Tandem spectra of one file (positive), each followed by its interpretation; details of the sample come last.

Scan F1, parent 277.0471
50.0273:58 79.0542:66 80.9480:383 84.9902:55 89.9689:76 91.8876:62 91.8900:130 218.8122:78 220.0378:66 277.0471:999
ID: Likely inorganic or metal-containing ion. Confidence 0.65. Eluted at 3.4 min.

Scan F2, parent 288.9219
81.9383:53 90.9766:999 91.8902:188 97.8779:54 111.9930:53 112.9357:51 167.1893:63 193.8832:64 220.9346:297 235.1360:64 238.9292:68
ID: Likely inorganic or metal-containing ion. Confidence 0.80. Eluted at 3.5 min.

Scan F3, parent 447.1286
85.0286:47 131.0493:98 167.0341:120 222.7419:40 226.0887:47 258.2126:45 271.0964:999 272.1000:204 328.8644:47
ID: Ion C22H23O10+, likely [M+H]+ of C22H22O10; structure open. This scan alone may not settle the call. Confidence 0.92. Eluted at 3.7 min.
Peaks: 85.0286 C4H5O2+ | 131.0493 C9H7O+ | 167.0341 C8H7O4+ | 271.0964 C16H15O4+ loss of C6H8O6

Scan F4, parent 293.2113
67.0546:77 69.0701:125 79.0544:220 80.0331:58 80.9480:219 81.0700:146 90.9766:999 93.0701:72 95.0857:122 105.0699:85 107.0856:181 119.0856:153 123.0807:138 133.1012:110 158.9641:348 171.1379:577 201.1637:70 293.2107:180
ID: The ion is C18H29O3+. Confidence 0.99. Eluted at 4.3 min.
Peaks: 67.0546 C5H7+ | 69.0701 C5H9+ | 79.0544 C6H7+ | 81.0700 C6H9+ | 93.0701 C7H9+ | 95.0857 C7H11+ loss of C11H18O3 | 105.0699 C8H9+ loss of C10H20O3 | 107.0856 C8H11+ loss of C10H18O3 | 119.0856 C9H11+ loss of C9H18O3 | 123.0807 C8H11O+ loss of C10H18O2 | 133.1012 C10H13+ loss of C8H16O3 | 171.1379 C10H19O2+ loss of C8H10O | 201.1637 C15H21+ loss of C3H8O3 | 293.2107 C18H29O3+ precursor

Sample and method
Sample origin: Mus musculus
Mass spectrometer: Q Exactive
Study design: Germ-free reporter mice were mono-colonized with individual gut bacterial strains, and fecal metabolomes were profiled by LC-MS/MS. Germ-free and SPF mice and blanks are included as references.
Material: feces
Treatment: mono-colonized with Escherichia coli
Dataset: Mono-Colonized GF Reporter Mice
